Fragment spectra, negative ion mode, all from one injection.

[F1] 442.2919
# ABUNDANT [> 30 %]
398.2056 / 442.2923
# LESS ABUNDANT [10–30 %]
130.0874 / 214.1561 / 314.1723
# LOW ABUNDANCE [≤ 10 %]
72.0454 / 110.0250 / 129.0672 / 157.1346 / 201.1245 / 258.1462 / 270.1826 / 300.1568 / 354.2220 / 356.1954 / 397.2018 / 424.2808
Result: Ion C22H40N3O6-, likely [M-H]- of C22H41N3O6; structure open.
Peaks:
  442.2923: precursor
  356.1954: C17H28N2O6-•
  314.1723: C14H24N3O5-
  300.1568: C13H22N3O5-
  214.1561: C10H20N3O2-
  201.1245: C9H17N2O3-
  157.1346: C8H17N2O-
  130.0874: C6H12NO2-
  110.0250: C5H4NO2-
  72.0454: C3H6NO-

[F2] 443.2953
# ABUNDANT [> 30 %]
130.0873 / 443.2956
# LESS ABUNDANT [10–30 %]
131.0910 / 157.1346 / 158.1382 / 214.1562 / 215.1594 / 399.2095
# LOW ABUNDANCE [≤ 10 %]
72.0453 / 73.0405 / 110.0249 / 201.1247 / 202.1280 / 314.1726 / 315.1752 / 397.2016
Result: Ion C22H40N3O6-, likely [M-H]- of C22H41N3O6; structure open. What was isolated is the M+1 isotope of that ion.

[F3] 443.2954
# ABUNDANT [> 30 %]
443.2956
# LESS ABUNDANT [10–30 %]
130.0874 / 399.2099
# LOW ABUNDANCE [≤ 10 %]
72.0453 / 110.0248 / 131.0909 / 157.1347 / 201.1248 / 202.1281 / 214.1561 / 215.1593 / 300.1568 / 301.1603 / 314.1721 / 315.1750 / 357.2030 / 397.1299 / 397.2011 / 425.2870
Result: Ion formula probably C22H40N3O6-. What was isolated is the M+1 isotope of that ion.

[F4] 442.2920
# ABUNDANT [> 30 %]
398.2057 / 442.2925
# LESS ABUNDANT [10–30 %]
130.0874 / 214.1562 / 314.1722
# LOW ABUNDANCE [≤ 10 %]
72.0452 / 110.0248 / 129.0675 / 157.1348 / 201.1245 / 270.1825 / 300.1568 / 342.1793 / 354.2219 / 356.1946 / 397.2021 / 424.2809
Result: Ion C22H40N3O6-, likely [M-H]- of C22H41N3O6; structure open.
Peaks:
  442.2925: precursor
  314.1722: C14H24N3O5-
  300.1568: C13H22N3O5-
  214.1562: C10H20N3O2-
  201.1245: C9H17N2O3-
  157.1348: C8H17N2O-
  130.0874: C6H12NO2-
  110.0248: C5H4NO2-
  72.0452: C3H6NO-

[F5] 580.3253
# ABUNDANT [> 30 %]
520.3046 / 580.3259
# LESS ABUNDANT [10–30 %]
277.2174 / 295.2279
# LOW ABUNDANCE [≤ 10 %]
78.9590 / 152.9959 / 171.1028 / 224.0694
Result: Tentatively the lipid LPC 18:2;O (C26H50NO8P, [M+HCOO]-).
Peaks:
  580.3259: precursor
  520.3046: C25H47NO8P- (C2H4O2 lost)
  295.2279: C18H31O3-
  277.2174: C18H29O2-
  171.1028: C9H15O3-

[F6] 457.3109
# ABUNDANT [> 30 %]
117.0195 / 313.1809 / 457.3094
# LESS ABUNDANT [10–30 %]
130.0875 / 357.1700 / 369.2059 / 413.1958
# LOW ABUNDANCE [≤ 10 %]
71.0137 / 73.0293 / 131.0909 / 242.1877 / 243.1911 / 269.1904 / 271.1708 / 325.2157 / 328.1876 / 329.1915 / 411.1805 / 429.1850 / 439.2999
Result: Ion C23H42N3O6-, likely [M-H]- of C23H43N3O6; structure open. What was isolated is the M+1 isotope of that ion.

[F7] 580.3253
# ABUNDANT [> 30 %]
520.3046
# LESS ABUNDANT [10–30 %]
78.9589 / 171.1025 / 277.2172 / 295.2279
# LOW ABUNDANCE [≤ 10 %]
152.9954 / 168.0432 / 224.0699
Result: Tentatively the lipid LPC 18:2;O (C26H50NO8P, [M+HCOO]-).
Peaks:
  520.3046: C25H47NO8P- (C2H4O2 lost)
  295.2279: C18H31O3-
  277.2172: C18H29O2-
  171.1025: C9H15O3-
  78.9589: O3P-

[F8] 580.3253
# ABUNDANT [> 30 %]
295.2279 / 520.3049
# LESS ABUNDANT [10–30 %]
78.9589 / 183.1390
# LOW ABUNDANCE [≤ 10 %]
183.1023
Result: Tentatively the lipid LPC 18:2;O (C26H50NO8P, [M+HCOO]-).
Peaks:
  520.3049: C25H47NO8P- (C2H4O2 lost)
  295.2279: C18H31O3-
  183.1390: C11H19O2-
  183.1023: C10H15O3-
  78.9589: O3P-

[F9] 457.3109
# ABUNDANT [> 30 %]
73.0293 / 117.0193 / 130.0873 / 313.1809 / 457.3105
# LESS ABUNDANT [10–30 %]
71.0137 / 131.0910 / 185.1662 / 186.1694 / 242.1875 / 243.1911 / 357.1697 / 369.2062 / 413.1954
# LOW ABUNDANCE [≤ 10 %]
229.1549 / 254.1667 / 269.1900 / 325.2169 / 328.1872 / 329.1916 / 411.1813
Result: Ion C23H42N3O6-, likely [M-H]- of C23H43N3O6; structure open. What was isolated is the M+1 isotope of that ion.

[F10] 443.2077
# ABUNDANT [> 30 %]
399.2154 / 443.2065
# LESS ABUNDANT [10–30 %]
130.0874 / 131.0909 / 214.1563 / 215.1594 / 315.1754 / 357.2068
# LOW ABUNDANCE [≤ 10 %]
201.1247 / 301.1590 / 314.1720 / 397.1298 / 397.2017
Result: Ion formula C25H31O7-; adduct and structure open. Another ion of the same compound would help confirm this.

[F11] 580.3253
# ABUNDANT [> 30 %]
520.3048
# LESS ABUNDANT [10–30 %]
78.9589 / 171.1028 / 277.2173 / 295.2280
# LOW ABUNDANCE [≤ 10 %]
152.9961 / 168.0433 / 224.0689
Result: Tentatively the lipid LPC 18:2;O (C26H50NO8P, [M+HCOO]-).
Peaks:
  520.3048: C25H47NO8P- (C2H4O2 lost)
  295.2280: C18H31O3-
  277.2173: C18H29O2-
  171.1028: C9H15O3-
  78.9589: O3P-

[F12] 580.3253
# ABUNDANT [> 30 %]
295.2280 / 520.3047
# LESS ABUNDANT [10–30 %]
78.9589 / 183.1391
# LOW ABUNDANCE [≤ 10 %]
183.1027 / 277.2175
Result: Tentatively the lipid LPC 18:2;O (C26H50NO8P, [M+HCOO]-).
Peaks:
  520.3047: C25H47NO8P- (C2H4O2 lost)
  295.2280: C18H31O3-
  277.2175: C18H29O2-
  183.1391: C11H19O2-
  183.1027: C10H15O3-
  78.9589: O3P-

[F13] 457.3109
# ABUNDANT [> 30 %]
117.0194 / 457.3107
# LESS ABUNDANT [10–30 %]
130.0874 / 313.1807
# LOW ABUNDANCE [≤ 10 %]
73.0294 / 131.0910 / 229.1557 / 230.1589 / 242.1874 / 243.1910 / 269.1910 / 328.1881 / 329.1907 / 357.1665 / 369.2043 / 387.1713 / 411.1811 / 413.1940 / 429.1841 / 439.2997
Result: Ion C23H42N3O6-, likely [M-H]- of C23H43N3O6; structure open. What was isolated is the M+1 isotope of that ion.

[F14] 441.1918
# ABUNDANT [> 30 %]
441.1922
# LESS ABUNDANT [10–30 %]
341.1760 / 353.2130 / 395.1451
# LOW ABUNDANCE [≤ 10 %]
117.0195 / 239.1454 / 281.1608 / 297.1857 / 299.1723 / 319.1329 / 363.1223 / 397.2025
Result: Ion formula C25H29O7-; adduct and structure open.
Peaks:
  441.1922: precursor
  397.2025: C24H29O5- (CO2 lost)
  353.2130: C23H29O3- (C2O4 lost)
  341.1760: C21H25O4-
  297.1857: C20H25O2-
  117.0195: C4H5O4-

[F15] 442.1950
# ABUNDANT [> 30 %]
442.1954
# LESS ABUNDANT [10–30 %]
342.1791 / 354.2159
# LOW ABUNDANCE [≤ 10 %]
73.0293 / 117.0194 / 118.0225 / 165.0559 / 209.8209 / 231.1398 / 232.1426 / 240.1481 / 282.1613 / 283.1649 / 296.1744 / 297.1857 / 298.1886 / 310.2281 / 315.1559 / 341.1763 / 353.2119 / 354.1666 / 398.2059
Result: Ion formula C25H29O7-; adduct and structure open. What was isolated is the M+1 isotope of that ion.

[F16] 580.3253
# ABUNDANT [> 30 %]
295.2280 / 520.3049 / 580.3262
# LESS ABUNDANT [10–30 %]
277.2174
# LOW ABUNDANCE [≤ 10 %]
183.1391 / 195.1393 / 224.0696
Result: Tentatively the lipid LPC 18:2;O (C26H50NO8P, [M+HCOO]-).
Peaks:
  580.3262: precursor
  520.3049: C25H47NO8P- (C2H4O2 lost)
  295.2280: C18H31O3-
  277.2174: C18H29O2-
  224.0696: C7H15NO5P-
  195.1393: C12H19O2-
  183.1391: C11H19O2-

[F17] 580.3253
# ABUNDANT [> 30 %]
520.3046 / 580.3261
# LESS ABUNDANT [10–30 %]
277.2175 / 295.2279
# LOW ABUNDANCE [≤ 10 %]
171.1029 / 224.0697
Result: Tentatively the lipid LPC 18:2;O (C26H50NO8P, [M+HCOO]-).
Peaks:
  580.3261: precursor
  520.3046: C25H47NO8P- (C2H4O2 lost)
  295.2279: C18H31O3-
  277.2175: C18H29O2-
  171.1029: C9H15O3-

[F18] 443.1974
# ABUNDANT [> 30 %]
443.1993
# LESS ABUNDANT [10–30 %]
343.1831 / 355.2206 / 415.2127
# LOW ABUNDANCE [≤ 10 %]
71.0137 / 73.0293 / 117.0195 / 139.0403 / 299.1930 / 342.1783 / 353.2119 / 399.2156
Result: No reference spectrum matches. Formula: undetermined. By mass alone: 139.0403 C7H7O3-, 117.0195 C4H5O4-, 73.0293 C3H5O2-, 71.0137 C3H3O2-.

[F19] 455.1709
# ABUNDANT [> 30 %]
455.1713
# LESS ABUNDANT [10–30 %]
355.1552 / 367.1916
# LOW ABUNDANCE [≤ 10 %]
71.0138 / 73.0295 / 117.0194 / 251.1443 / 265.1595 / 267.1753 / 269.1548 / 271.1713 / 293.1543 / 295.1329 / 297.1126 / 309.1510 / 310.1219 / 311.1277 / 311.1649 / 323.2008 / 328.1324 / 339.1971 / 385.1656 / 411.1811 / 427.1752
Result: Likely Dehydroaustinol, C=C1C2(C=CC(=O)OC2(C)C)CCC2(C)C13OC14C(=O)OC(C)(C(=C)C12C(=O)OC4C)C3O or a close isomer (C25H28O8, [M-H]-). Likely class: Furopyrans.
Peaks:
  455.1713: precursor
  427.1752: C24H27O7- (CO lost)
  411.1811: C24H27O6- (CO2 lost)
  385.1656: C22H25O6- (C3H2O2 lost)
  367.1916: C23H27O4- (C2O4 lost)
  355.1552: C21H23O5-
  328.1324: C19H20O5-•
  311.1649: C20H23O3-
  297.1126: C18H17O4-
  271.1713: C18H23O2-
  269.1548: C18H21O2-
  267.1753: C19H23O-
  265.1595: C19H21O-
  251.1443: C18H19O-
  117.0194: C4H5O4-
  73.0295: C3H5O2-
Structure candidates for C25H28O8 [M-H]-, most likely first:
  Dehydroaustinol, C=C1C2(C=CC(=O)OC2(C)C)CCC2(C)C13OC14C(=O)OC(C)(C(=C)C12C(=O)OC4C)C3O 0.14
  Brasilianoid I, C=C1C2(C)OC(=O)C3(O)C(C)OC(=O)C13C1(C)CCC3(C=CC(=O)OC3(C)C)C(C)=C1C2=O 0.04
  something else 0.82
